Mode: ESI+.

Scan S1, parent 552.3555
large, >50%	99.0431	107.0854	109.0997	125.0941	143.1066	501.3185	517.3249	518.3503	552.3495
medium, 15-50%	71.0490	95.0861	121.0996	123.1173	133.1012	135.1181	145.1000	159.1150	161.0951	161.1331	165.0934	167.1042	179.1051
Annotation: By mass alone: 107.0854 C8H11+, 95.0861 C7H11+. Retention 438 s.

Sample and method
Source given for the study: eudicotyledons
Mass spectrometer: Maxis II q-TOF
Preparation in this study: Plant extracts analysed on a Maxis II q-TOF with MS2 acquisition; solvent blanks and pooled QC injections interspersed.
Study: Various plant parts
